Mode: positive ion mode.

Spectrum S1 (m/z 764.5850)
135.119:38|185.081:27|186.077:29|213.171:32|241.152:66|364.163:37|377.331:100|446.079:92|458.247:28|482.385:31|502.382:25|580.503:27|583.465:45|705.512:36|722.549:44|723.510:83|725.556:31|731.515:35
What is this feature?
Mass differences fit C3H9N to 705.512. Observed at 496 s.

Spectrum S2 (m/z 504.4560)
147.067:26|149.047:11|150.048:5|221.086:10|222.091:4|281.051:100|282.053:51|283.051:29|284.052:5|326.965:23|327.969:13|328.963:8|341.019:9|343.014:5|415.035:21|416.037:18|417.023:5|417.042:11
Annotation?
Reads as siloxane background ion. (p = 0.95). Observed at 497 s.

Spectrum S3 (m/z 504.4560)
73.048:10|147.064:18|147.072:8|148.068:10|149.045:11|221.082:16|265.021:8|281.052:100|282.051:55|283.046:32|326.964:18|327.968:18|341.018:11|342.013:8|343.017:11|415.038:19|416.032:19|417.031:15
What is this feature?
Reads as siloxane background ion. (p = 0.95). Observed at 497 s.

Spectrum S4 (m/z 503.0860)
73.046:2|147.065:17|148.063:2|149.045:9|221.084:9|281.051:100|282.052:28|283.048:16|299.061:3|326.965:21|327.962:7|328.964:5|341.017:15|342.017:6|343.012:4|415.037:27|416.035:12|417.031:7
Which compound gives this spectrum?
Reads as siloxane background ion. (p = 0.95). Observed at 498 s.

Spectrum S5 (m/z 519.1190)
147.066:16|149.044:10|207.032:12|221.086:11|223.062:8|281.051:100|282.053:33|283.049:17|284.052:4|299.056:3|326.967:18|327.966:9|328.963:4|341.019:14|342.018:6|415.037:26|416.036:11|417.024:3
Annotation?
Reads as siloxane background ion. (p = 0.95). Observed at 498 s.

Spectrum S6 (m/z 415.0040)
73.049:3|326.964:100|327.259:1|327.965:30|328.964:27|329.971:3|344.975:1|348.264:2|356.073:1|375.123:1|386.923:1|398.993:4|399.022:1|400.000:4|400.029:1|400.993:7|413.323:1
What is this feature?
Reads as inorganic or metal-containing ion. (p = 0.80). Observed at 498 s.

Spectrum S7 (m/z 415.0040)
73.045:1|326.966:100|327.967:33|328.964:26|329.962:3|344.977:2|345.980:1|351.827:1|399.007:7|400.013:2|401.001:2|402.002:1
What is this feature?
Reads as inorganic or metal-containing ion. (p = 0.80). Observed at 499 s.

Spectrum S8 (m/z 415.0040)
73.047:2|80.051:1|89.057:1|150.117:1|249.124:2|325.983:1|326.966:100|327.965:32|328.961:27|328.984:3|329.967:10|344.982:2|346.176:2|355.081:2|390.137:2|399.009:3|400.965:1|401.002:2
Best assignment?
Reads as inorganic or metal-containing ion. (p = 0.80). Observed at 500 s.

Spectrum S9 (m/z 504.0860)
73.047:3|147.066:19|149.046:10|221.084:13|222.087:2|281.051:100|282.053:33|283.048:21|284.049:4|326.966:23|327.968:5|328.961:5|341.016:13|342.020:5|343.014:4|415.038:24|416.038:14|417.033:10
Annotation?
Reads as siloxane background ion. (p = 0.95). Observed at 500 s.

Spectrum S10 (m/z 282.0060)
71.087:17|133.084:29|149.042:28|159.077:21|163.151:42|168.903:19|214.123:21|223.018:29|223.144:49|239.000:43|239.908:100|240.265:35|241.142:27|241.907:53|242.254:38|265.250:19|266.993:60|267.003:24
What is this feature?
Mass differences fit HNCO to 239.000. Observed at 500 s.

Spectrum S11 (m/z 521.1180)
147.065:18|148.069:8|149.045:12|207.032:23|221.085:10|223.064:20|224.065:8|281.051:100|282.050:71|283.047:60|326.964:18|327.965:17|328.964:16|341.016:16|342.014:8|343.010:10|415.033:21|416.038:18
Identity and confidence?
Reads as siloxane background ion. (p = 0.95). Observed at 502 s.

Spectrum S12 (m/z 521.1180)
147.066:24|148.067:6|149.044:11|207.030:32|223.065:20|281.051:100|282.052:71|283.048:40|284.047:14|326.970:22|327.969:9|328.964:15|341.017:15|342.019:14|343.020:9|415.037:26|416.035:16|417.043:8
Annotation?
Reads as siloxane background ion. (p = 0.95). Observed at 502 s.

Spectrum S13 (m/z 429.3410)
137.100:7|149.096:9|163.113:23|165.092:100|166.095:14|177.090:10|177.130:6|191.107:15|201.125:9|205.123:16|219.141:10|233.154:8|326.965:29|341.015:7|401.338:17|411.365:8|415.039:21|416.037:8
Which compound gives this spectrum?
Fragments with one fitting formula: 165.092 C10H13O2+. Formula candidates: C25H49O3S+ (score 0.17, explains 40%). Observed at 503 s.

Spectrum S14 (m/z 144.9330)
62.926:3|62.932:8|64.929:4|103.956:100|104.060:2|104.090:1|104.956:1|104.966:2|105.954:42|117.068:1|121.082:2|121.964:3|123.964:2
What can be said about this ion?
Reads as inorganic or metal-containing ion. (p = 0.80). Observed at 504 s.

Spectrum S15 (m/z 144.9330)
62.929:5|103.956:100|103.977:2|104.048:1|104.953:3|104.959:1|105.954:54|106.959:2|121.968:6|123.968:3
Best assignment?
Reads as inorganic or metal-containing ion. (p = 0.80). Observed at 505 s.

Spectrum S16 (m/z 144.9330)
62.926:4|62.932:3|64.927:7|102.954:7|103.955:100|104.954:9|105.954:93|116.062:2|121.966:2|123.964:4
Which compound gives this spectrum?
Reads as inorganic or metal-containing ion. (p = 0.80). Observed at 506 s.

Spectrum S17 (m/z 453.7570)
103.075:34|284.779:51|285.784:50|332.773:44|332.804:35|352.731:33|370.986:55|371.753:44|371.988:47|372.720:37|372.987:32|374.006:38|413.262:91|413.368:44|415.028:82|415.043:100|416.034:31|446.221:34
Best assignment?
Reads as inorganic or metal-containing ion. (p = 0.65). Observed at 508 s.

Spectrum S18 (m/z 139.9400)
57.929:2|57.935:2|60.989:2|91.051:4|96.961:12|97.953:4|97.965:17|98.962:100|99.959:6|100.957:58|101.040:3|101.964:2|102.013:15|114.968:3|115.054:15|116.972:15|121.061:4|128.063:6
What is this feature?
Reads as inorganic or metal-containing ion. (p = 0.80). Observed at 508 s.

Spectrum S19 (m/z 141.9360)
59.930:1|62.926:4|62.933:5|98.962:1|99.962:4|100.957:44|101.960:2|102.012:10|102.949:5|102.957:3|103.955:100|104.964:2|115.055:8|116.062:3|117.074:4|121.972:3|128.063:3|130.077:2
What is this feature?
Reads as inorganic or metal-containing ion. (p = 0.80). Observed at 509 s.

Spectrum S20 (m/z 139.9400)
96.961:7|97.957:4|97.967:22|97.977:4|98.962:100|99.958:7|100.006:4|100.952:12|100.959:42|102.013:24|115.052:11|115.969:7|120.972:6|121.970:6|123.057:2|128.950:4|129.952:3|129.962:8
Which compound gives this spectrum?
Reads as inorganic or metal-containing ion. (p = 0.80). Observed at 509 s.

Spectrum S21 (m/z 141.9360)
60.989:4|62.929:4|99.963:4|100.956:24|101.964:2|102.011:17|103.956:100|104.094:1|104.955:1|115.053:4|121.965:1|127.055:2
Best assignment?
Reads as inorganic or metal-containing ion. (p = 0.80). Observed at 510 s.

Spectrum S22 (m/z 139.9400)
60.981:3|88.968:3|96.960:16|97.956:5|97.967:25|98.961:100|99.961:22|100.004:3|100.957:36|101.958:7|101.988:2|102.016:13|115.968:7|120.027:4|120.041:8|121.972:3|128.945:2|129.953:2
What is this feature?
Reads as inorganic or metal-containing ion. (p = 0.80). Observed at 510 s.

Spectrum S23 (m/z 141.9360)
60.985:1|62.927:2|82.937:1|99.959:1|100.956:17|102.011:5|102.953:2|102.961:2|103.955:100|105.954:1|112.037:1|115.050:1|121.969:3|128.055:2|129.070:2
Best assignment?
Reads as inorganic or metal-containing ion. (p = 0.80). Observed at 510 s.

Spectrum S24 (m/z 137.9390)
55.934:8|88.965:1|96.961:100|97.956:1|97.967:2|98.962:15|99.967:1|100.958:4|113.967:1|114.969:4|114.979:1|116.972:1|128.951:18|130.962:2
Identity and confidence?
Reads as inorganic or metal-containing ion. (p = 0.80). Observed at 511 s.

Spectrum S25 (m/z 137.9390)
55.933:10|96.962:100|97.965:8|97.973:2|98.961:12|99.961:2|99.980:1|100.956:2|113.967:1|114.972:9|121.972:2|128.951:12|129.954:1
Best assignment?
Reads as inorganic or metal-containing ion. (p = 0.80). Observed at 512 s.

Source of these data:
Instrument: Xevo TQ MS
Run type: pooled QC
Project: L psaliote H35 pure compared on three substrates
